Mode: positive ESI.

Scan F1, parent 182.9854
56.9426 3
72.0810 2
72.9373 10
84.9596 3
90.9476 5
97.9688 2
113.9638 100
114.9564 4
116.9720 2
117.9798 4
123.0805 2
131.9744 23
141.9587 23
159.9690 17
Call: Likely inorganic or metal-containing ion. (p = 0.80). Eluted at 5.2 min.

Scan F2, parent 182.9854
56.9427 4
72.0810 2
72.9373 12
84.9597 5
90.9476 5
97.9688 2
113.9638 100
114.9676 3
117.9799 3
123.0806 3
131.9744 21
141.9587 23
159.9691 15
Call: Likely inorganic or metal-containing ion. (p = 0.80). Eluted at 4.7 min.

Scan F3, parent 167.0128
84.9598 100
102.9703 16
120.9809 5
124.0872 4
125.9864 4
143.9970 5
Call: Likely inorganic or metal-containing ion. (p = 0.80). Eluted at 5.0 min.

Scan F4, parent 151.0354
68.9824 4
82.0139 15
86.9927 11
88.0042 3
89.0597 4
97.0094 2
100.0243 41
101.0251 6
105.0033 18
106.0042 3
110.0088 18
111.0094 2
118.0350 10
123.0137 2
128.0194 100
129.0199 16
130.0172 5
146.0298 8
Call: Likely magnesium adduct ion: MgC5H7N2O2+. (p = 0.79). Eluted at 5.2 min.

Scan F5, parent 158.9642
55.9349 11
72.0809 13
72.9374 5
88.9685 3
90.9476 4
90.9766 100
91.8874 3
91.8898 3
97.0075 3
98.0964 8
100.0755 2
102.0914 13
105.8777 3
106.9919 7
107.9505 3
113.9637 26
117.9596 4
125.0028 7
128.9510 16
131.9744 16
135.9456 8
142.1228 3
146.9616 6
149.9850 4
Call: Likely inorganic or metal-containing ion. (p = 0.80). Eluted at 5.2 min.

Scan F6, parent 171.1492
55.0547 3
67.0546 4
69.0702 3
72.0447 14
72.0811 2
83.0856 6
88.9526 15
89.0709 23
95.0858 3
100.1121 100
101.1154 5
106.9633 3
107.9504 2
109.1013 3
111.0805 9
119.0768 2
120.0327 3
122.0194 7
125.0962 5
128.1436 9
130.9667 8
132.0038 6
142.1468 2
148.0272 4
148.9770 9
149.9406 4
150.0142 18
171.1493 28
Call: C9H19N2O+; most likely C9H18N2O as [M+H]+. No structure assigned. (p = 0.85). Eluted at 5.1 min.
Peaks:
  m/z 171.1493 precursor
  m/z 128.1436 C8H18N+
  m/z 125.0962 C8H13O+
  m/z 111.0805 C7H11O+
  m/z 100.1121 C6H14N+
  m/z 89.0709 C3H9N2O+
  m/z 83.0856 C6H11+
  m/z 72.0447 C3H6NO+

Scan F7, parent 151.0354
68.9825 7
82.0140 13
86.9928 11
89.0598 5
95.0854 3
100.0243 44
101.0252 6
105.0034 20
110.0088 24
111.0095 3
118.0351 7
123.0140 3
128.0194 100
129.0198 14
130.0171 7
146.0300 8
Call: Likely magnesium adduct ion: MgC5H7N2O2+. (p = 0.79). Eluted at 4.8 min.

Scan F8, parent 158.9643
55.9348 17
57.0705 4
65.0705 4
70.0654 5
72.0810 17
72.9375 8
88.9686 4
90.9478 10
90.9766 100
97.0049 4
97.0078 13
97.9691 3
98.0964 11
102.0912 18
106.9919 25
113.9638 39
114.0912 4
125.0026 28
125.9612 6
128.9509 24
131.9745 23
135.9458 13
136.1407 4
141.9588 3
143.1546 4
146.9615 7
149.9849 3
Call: Likely inorganic or metal-containing ion. A better scan would help confirm this. (p = 0.78). Eluted at 4.8 min.

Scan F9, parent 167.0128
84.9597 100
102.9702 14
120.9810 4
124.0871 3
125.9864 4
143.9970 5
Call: Likely inorganic or metal-containing ion. (p = 0.80). Eluted at 4.8 min.

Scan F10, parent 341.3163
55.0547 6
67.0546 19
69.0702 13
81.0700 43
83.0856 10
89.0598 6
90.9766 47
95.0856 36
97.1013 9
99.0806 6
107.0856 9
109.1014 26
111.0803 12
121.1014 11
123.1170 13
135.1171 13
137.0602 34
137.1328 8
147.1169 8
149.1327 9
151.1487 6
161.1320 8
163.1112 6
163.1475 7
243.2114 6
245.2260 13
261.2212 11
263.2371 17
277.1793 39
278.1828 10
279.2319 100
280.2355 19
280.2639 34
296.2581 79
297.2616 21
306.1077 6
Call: Tentative composition C20H41N2O2+. A better scan would help confirm this. (p = 0.70). Eluted at 5.3 min.
Possible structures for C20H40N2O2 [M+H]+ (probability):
  0.27 CC(C)CCC(CC(=O)NCCCN(C)C)C1CCOC(C)(C)C1
  0.03 CC(C)CCC1(CC(=O)NCCCN(C)C)CCOC(C(C)C)C1
  0.70 not listed
Peaks:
  m/z 296.2581 C18H34NO2+
  m/z 280.2639 C18H34NO+
  m/z 263.2371 C18H31O+
  m/z 245.2260 C18H29+
  m/z 163.1475 C12H19+
  m/z 163.1112 C11H15O+
  m/z 161.1320 C12H17+
  m/z 151.1487 C11H19+
  m/z 149.1327 C11H17+
  m/z 147.1169 C11H15+
  m/z 137.1328 C10H17+
  m/z 137.0602 C8H9O2+
  m/z 135.1171 C10H15+
  m/z 123.1170 C9H15+
  m/z 121.1014 C9H13+
  m/z 111.0803 C7H11O+
  m/z 109.1014 C8H13+
  m/z 107.0856 C8H11+
  m/z 99.0806 C6H11O+
  m/z 97.1013 C7H13+
  m/z 95.0856 C7H11+
  m/z 83.0856 C6H11+
  m/z 81.0700 C6H9+
  m/z 69.0702 C5H9+
  m/z 67.0546 C5H7+
  m/z 55.0547 C4H7+

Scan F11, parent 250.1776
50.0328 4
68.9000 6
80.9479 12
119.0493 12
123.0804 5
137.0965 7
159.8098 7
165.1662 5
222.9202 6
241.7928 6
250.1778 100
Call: Composition C13H25NNaO2+; not identified further. This ion alone may not settle the call. Eluted at 4.7 min.

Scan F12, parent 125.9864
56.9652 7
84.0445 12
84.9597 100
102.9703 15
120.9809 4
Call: Likely calcium adduct ion: CaC3H4NO2+. (p = 0.65). Eluted at 5.0 min.

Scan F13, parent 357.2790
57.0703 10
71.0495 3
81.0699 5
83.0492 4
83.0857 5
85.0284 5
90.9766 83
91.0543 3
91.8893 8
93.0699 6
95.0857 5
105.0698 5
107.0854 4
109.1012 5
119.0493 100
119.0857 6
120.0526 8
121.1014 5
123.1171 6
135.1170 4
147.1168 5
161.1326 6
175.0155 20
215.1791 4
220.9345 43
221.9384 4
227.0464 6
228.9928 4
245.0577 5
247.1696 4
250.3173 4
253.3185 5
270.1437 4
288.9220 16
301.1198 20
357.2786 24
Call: Tentative composition C24H37O2+. Some main peaks are unassigned, so the spectrum may be mixed. Eluted at 5.0 min.

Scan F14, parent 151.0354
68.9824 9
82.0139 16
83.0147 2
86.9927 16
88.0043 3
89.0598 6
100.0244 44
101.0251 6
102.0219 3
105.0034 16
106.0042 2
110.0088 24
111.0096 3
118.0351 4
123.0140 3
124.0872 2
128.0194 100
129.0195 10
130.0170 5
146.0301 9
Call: Likely magnesium adduct ion: MgC5H7N2O2+. (p = 0.79). Eluted at 5.0 min.

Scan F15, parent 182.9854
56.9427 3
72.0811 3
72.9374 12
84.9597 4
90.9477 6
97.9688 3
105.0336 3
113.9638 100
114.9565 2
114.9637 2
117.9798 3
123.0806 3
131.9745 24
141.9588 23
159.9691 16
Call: Likely inorganic or metal-containing ion. (p = 0.80). Eluted at 4.9 min.

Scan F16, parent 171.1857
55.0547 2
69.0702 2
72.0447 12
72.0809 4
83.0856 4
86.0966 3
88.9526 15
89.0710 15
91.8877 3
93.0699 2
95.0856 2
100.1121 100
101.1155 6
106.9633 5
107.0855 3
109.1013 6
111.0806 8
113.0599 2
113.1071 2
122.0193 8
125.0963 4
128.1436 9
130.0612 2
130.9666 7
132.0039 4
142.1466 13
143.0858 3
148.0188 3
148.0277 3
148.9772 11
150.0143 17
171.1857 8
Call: C10H23N2+; most likely C10H22N2 as [M+H]+. No structure assigned. (p = 0.84). Eluted at 4.8 min.
Peaks:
  m/z 171.1857 precursor
  m/z 128.1436 C8H18N+
  m/z 100.1121 C6H14N+
  m/z 72.0809 C4H10N+

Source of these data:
Source: Homo sapiens
Instrument: Q Exactive
Material: stool
Method: positive mode, Q Exactive
Clinical group: schizophrenia
Project: Schizophrenia and aging study
Tags: Metabolomics, Stool, LC/MS
